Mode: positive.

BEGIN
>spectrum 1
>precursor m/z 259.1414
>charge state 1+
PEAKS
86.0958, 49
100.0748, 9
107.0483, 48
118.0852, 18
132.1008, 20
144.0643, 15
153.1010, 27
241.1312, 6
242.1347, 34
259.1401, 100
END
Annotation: Precursor loses H2O to 241.1312. Fragments with one fitting formula: 153.1010 C8H13N2O+, 107.0483 C7H7O+, 86.0958 C5H12N+. Commonly read as 86.0958 (leucine or isoleucine immonium), though other structures fit. It comes off at 2.3 min.

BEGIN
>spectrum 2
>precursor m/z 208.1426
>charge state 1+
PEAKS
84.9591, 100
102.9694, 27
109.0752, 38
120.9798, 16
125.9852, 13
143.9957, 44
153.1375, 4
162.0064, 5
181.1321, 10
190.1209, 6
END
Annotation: Ion formula probably C11H18N3O+. This scan alone may not settle the call. Much of the strong signal is not assigned to this ion. It comes off at 2.9 min.

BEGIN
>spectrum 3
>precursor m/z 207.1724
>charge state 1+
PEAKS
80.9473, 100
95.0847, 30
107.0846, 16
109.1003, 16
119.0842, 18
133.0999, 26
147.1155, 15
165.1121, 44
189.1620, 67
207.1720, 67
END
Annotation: Precursor loses H2O to 189.1620. The ion is C14H23O+. It comes off at 6.8 min.

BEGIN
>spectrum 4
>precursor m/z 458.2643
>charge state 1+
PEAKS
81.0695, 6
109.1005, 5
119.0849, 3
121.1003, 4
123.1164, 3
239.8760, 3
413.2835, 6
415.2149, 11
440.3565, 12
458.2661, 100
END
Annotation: Fragments with one fitting formula: 121.1003 C9H13+, 109.1005 C8H13+, 81.0695 C6H9+. It comes off at 7.1 min.

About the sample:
Species: Homo sapiens
Acquired on: Q Exactive
Study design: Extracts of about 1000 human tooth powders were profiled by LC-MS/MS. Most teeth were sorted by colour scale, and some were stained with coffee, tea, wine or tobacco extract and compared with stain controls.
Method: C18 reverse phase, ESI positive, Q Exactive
Extract: methanol-water (1:1)
Clinical group: no disease reported
Material: tooth powder
Dataset: phase2 1000 teeth
Keywords: Teeth, Stains
